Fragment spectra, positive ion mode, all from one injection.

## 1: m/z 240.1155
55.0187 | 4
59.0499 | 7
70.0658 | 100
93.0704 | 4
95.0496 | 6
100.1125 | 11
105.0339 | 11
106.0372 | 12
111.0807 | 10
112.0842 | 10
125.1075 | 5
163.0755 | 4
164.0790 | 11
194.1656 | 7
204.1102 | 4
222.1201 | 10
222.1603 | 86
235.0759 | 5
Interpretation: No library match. No formula scored well. Fragments with one fitting formula: 100.1125 C6H14N+, 70.0658 C4H8N+, 59.0499 C3H7O+. tR 172 s.

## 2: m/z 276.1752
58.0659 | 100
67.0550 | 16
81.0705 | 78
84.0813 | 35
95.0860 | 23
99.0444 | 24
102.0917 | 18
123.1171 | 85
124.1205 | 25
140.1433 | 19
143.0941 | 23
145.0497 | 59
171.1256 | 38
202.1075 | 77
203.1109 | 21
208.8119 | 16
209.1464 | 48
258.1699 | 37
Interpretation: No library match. Ranked ion formulas (unconfirmed): C20H22N+ 0.58. The first would be C20H21N as [M+H]+. Assuming C20H22N+: fragment formulas: 123.1171 C9H15+, 95.0860 C7H11+, 84.0813 C5H10N+, 81.0705 C6H9+, 67.0550 C5H7+, 58.0659 C3H8N+. tR 175 s.

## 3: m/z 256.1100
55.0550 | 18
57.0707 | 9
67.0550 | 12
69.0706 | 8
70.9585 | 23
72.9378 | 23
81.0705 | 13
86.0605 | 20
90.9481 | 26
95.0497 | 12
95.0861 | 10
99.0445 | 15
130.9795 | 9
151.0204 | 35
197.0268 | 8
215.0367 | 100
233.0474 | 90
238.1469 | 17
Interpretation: Reads as iron adduct ion (FeC10H25O2Na+). (p = 0.64). tR 176 s.

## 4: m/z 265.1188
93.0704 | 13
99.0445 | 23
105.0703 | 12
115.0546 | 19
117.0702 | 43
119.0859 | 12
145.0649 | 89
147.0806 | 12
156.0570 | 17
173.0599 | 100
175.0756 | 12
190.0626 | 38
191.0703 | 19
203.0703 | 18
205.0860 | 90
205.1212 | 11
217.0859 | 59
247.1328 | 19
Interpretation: Likely formula C13H16N2O4 ([M+H]+, ion C13H17N2O4+). (p = 0.74). tR 180 s.
Peak formulas, by exact mass: 93.0704 C7H9+ | 99.0445 C5H7O2+ | 105.0703 C8H9+ | 115.0546 C9H7+ | 117.0702 C9H9+ | 119.0859 C9H11+ | 145.0649 C10H9O+ | 147.0806 C10H11O+ | 156.0570 C11H8O+• | 173.0599 C11H9O2+ loss of C2H8N2O2 | 175.0756 C11H11O2+ loss of C2H6N2O2 | 190.0626 C11H10O3+• | 191.0703 C11H11O3+ loss of C2H6N2O | 203.0703 C12H11O3+ loss of CH6N2O | 205.0860 C12H13O3+ loss of CH4N2O

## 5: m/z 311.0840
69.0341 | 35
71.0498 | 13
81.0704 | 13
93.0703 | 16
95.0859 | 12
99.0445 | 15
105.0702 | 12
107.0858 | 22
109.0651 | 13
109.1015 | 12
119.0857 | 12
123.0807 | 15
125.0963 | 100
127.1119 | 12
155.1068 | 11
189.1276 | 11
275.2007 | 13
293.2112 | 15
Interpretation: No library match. Ranked ion formulas (unconfirmed): C18H16O3P+ 0.54; C19H16ClO2+ 0.14. The first would be C18H15O3P as [M+H]+. Assuming C18H16O3P+: peaks explained: 119.0857 C9H11+, 107.0858 C8H11+, 105.0702 C8H9+, 93.0703 C7H9+, 81.0704 C6H9+. tR 196 s.

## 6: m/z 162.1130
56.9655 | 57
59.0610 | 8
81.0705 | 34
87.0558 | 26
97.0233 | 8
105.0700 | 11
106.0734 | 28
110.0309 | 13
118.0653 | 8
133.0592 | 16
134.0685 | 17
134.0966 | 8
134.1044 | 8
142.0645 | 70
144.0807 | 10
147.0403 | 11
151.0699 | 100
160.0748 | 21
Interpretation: Best ion formula, uncertain: C7H16NO3+. Some main peaks are unassigned, so the spectrum may be mixed. tR 197 s.

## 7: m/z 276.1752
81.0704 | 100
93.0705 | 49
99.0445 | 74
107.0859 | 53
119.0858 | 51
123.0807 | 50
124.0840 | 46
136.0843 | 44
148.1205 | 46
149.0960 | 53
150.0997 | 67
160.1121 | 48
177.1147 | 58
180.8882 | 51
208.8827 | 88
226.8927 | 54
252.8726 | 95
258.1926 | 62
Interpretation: Best ion formula, uncertain: C20H22N+. This spectrum alone may not be enough to confirm it. Some main peaks are unassigned, so the spectrum may be mixed. tR 228 s.

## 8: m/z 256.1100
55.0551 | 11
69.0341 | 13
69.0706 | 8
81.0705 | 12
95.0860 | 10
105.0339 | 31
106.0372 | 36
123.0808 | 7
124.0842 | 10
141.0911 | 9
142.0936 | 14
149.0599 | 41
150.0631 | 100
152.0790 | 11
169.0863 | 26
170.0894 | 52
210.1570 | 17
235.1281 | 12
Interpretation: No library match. No formula scored well. Fragments with one fitting formula: 95.0860 C7H11+, 81.0705 C6H9+, 69.0706 C5H9+, 69.0341 C4H5O+, 55.0551 C4H7+. tR 229 s.

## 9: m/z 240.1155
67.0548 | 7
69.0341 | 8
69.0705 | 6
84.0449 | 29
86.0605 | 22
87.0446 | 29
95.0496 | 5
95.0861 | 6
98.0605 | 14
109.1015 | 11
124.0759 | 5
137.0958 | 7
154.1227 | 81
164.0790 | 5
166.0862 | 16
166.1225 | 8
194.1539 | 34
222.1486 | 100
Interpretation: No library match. No formula scored well. Fragments with one fitting formula: 109.1015 C8H13+, 95.0861 C7H11+, 86.0605 C4H8NO+, 84.0449 C4H6NO+, 69.0705 C5H9+, 69.0341 C4H5O+, 67.0548 C5H7+. tR 231 s.

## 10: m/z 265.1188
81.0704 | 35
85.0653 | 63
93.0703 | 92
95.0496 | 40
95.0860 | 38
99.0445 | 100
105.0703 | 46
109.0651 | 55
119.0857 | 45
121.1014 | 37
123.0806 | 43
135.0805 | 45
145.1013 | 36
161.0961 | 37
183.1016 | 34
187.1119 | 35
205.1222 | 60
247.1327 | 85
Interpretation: Likely Phenylacetylglutamine, NC(=O)CCC(NC(=O)Cc1ccccc1)C(=O)O (C13H16N2O4, [M+H]+). Class: Carboxylic acids and derivatives. This scan alone may not settle the call. (p = 0.75). tR 232 s.
Peak formulas, by exact mass: 81.0704 C6H9+ | 85.0653 C5H9O+ | 93.0703 C7H9+ (*Cc1ccccc1) | 95.0496 C6H7O+ | 95.0860 C7H11+ | 99.0445 C5H7O2+ | 105.0703 C8H9+ | 109.0651 C7H9O+ | 119.0857 C9H11+ | 135.0805 C9H11O+ | 145.1013 C11H13+ | 161.0961 C11H13O+ | 183.1016 C10H15O3+ loss of C3H2N2O
Candidates for C13H16N2O4 [M+H]+, with the chance of each: 0.75 Phenylacetylglutamine, NC(=O)CCC(NC(=O)Cc1ccccc1)C(=O)O | 0.03 2-amino-5-oxo-5-[(2-phenylacetyl)amino]pentanoic acid, NC(CCC(=O)NC(=O)Cc1ccccc1)C(=O)O | 0.22 none of these

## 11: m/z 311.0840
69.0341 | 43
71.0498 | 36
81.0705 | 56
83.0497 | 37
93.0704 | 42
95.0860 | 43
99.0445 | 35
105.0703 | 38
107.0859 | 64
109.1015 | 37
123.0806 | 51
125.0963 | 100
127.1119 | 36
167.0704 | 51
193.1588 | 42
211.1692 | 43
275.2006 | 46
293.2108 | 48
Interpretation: [M+H]+ of C12H14N4O4S; a weak lead is Sulfadimethoxine, COc1cc(NS(=O)(=O)c2ccc(N)cc2)nc(OC)n1 or something close to it. This scan alone may not settle the call. (p = 0.60). tR 260 s.
Peak formulas, by exact mass: 69.0341 C4H5O+ | 71.0498 C4H7O+ | 81.0705 C6H9+ | 83.0497 C5H7O+ | 93.0704 C7H9+ | 95.0860 C7H11+ | 99.0445 C5H7O2+ | 105.0703 C8H9+ | 107.0859 C8H11+ | 109.1015 C8H13+ | 125.0963 C8H13O+ | 167.0704 C9H11O3+
Candidates for C12H14N4O4S [M+H]+, with the chance of each: 0.27 Sulfadimethoxine, COc1cc(NS(=O)(=O)c2ccc(N)cc2)nc(OC)n1 | 0.06 Sulfadoxine, COc1ncnc(NS(=O)(=O)c2ccc(N)cc2)c1OC | 0.04 sulphamoprine, COc1cc(OC)nc(NS(=O)(=O)c2ccc(N)cc2)n1 | 0.63 none of these

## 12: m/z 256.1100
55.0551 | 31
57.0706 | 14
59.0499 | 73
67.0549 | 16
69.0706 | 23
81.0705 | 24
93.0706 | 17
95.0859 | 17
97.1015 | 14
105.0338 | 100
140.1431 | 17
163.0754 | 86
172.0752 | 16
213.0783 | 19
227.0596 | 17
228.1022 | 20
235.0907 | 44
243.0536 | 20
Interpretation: Best ion formula, uncertain: C13H19ClNO2+. This scan alone may not settle the call. (p = 0.72). tR 271 s.
Peak formulas, by exact mass: 55.0551 C4H7+ | 57.0706 C4H9+ | 59.0499 C3H7O+ | 67.0549 C5H7+ | 69.0706 C5H9+ | 81.0705 C6H9+ | 93.0706 C7H9+ | 95.0859 C7H11+ | 97.1015 C7H13+ | 105.0338 C7H5O+ | 140.1431 C9H18N+ | 163.0754 C10H11O2+ loss of C3H8ClN

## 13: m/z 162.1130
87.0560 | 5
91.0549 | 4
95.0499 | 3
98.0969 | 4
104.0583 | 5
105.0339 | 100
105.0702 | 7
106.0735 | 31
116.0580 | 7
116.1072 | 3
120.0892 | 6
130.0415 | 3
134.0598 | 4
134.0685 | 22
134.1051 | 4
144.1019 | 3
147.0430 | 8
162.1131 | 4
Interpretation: Composition C7H16NO3+; not identified further. This scan alone may not settle the call. Some main peaks are unassigned, so the spectrum may be mixed. tR 271 s.

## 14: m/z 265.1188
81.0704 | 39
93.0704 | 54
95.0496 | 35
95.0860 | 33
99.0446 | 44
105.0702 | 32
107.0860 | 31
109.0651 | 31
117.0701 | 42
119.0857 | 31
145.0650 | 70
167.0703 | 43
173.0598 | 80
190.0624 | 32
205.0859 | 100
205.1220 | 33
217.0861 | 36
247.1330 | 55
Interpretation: Best ion formula, uncertain: C13H17N2O4+. (p = 0.60). tR 275 s.
Peak formulas, by exact mass: 81.0704 C6H9+ | 93.0704 C7H9+ | 95.0496 C6H7O+ | 95.0860 C7H11+ | 99.0446 C5H7O2+ | 105.0702 C8H9+ | 107.0860 C8H11+ | 109.0651 C7H9O+ | 117.0701 C9H9+ | 119.0857 C9H11+ | 145.0650 C10H9O+ | 167.0703 C9H11O3+ loss of C4H6N2O | 173.0598 C11H9O2+ loss of C2H8N2O2 | 190.0624 C11H10O3+• | 205.0859 C12H13O3+ loss of CH4N2O

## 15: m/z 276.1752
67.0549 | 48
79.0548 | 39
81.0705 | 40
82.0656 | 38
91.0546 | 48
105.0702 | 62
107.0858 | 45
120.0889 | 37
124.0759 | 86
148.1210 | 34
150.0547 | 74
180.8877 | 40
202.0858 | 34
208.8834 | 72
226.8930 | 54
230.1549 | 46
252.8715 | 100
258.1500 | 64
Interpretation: Best ion formula, uncertain: C20H22N+. This scan alone may not settle the call. tR 300 s.

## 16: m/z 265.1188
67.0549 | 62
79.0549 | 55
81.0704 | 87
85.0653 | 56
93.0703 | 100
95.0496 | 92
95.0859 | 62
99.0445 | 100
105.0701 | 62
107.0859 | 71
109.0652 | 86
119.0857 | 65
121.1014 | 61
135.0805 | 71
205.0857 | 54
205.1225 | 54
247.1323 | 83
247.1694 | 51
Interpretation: Likely Phenylacetylglutamine, NC(=O)CCC(NC(=O)Cc1ccccc1)C(=O)O (C13H16N2O4, [M+H]+). Class: Carboxylic acids and derivatives. This scan alone may not settle the call. (p = 0.75). tR 305 s.
Peak formulas, by exact mass: 67.0549 C5H7+ | 79.0549 C6H7+ (*c1ccccc1) | 81.0704 C6H9+ | 85.0653 C5H9O+ | 93.0703 C7H9+ (*Cc1ccccc1) | 95.0496 C6H7O+ | 95.0859 C7H11+ | 99.0445 C5H7O2+ | 105.0701 C8H9+ | 107.0859 C8H11+ | 109.0652 C7H9O+ | 119.0857 C9H11+ | 135.0805 C9H11O+ | 205.0857 C12H13O3+ loss of CH4N2O
Candidates for C13H16N2O4 [M+H]+, with the chance of each: 0.75 Phenylacetylglutamine, NC(=O)CCC(NC(=O)Cc1ccccc1)C(=O)O | 0.25 none of these

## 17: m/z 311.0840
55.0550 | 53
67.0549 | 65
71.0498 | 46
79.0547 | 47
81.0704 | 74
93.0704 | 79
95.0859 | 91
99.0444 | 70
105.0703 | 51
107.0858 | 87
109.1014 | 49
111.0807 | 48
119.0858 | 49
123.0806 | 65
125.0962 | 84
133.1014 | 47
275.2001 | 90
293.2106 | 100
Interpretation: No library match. No formula scored well. Fragments with one fitting formula: 119.0858 C9H11+, 109.1014 C8H13+, 107.0858 C8H11+, 105.0703 C8H9+, 95.0859 C7H11+, 93.0704 C7H9+, 81.0704 C6H9+, 79.0547 C6H7+, 71.0498 C4H7O+, 67.0549 C5H7+, 55.0550 C4H7+. tR 309 s.

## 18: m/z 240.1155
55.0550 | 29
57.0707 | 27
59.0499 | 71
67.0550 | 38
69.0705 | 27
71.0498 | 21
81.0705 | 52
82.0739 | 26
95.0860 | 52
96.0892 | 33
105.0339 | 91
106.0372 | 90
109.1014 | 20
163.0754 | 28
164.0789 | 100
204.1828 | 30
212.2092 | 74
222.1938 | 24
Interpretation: Best ion formula, uncertain: C13H19ClNO+. Class: Benzene and substituted derivatives. This scan alone may not settle the call. (p = 0.68). tR 323 s.
Peak formulas, by exact mass: 55.0550 C4H7+ | 57.0707 C4H9+ | 59.0499 C3H7O+ | 67.0550 C5H7+ | 69.0705 C5H9+ | 71.0498 C4H7O+ | 81.0705 C6H9+ | 95.0860 C7H11+ | 105.0339 C7H5O+ | 109.1014 C8H13+

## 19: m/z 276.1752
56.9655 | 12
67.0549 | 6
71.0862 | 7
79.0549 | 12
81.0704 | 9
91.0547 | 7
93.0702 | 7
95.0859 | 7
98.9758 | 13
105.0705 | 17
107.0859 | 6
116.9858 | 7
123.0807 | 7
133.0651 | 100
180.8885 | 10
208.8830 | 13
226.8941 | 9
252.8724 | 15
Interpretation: Best ion formula, uncertain: C20H22N+. This scan alone may not settle the call. Some main peaks are unassigned, so the spectrum may be mixed. tR 326 s.

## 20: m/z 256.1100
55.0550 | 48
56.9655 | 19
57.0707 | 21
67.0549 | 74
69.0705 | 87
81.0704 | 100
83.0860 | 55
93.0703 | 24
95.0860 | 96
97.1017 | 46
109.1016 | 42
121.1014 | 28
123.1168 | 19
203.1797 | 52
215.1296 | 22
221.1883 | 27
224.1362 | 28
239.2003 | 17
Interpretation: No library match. Ranked ion formulas (unconfirmed): C13H19ClNO2+ 0.10. Fragments with one fitting formula: 123.1168 C9H15+, 109.1016 C8H13+, 97.1017 C7H13+, 95.0860 C7H11+, 93.0703 C7H9+, 83.0860 C6H11+, 81.0704 C6H9+, 69.0705 C5H9+, 67.0549 C5H7+, 57.0707 C4H9+, 55.0550 C4H7+. tR 341 s.

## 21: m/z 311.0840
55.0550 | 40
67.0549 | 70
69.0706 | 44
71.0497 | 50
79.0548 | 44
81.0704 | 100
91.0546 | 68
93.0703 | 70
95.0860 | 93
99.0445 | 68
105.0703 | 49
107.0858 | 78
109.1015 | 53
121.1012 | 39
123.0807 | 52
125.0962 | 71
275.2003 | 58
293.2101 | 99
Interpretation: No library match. No formula scored well. Fragments with one fitting formula: 109.1015 C8H13+, 107.0858 C8H11+, 105.0703 C8H9+, 95.0860 C7H11+, 93.0703 C7H9+, 91.0546 C7H7+, 81.0704 C6H9+, 79.0548 C6H7+, 71.0497 C4H7O+, 69.0706 C5H9+, 67.0549 C5H7+, 55.0550 C4H7+. tR 343 s.

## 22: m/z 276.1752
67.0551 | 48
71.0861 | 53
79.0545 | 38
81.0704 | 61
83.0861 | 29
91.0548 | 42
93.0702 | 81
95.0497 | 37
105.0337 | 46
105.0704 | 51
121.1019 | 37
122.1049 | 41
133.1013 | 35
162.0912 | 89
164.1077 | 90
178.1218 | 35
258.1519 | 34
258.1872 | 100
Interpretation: Composition C20H22N+; not identified further. This scan alone may not settle the call. tR 356 s.

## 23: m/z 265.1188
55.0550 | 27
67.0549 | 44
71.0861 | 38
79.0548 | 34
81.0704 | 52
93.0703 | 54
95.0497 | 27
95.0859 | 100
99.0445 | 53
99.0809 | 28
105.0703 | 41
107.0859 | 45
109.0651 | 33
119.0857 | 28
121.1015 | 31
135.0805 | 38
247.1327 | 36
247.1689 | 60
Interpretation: Best ion formula, uncertain: C13H17N2O4+. This scan alone may not settle the call. (p = 0.85). tR 361 s.
Peak formulas, by exact mass: 55.0550 C4H7+ | 67.0549 C5H7+ | 71.0861 C5H11+ | 79.0548 C6H7+ | 81.0704 C6H9+ | 93.0703 C7H9+ | 95.0497 C6H7O+ | 95.0859 C7H11+ | 99.0445 C5H7O2+ | 99.0809 C6H11O+ | 105.0703 C8H9+ | 107.0859 C8H11+ | 109.0651 C7H9O+ | 119.0857 C9H11+ | 135.0805 C9H11O+
Candidates for C13H16N2O4 [M+H]+, with the chance of each: 0.18 Phenylacetylglutamine, NC(=O)CCC(NC(=O)Cc1ccccc1)C(=O)O | 0.82 none of these

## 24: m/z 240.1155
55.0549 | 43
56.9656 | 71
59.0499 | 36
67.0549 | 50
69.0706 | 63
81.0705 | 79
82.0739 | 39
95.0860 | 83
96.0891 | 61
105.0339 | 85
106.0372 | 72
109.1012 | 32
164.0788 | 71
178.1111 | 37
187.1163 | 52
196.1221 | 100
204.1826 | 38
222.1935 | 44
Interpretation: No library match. No formula scored well. Fragments with one fitting formula: 109.1012 C8H13+, 95.0860 C7H11+, 81.0705 C6H9+, 69.0706 C5H9+, 67.0549 C5H7+, 59.0499 C3H7O+, 55.0549 C4H7+. tR 368 s.

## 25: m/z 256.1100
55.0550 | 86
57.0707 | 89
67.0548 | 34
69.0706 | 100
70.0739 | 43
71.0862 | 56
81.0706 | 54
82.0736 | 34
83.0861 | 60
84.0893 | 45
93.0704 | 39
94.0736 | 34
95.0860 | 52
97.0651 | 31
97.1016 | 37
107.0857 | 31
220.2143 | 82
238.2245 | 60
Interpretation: Best ion formula, uncertain: C13H19ClNO2+. This scan alone may not settle the call. (p = 0.75). tR 376 s.
Peak formulas, by exact mass: 55.0550 C4H7+ | 57.0707 C4H9+ | 67.0548 C5H7+ | 69.0706 C5H9+ | 71.0862 C5H11+ | 81.0706 C6H9+ | 83.0861 C6H11+ | 93.0704 C7H9+ | 95.0860 C7H11+ | 97.0651 C6H9O+ | 97.1016 C7H13+ | 107.0857 C8H11+

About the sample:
Source given for the study: chemicals
Instrument: Q Exactive Plus
Material: carnitine
Dose: 0.1 uM
Time: 45 min
Setting: Floor surface
Title: Swabbing Project Massive Documents data
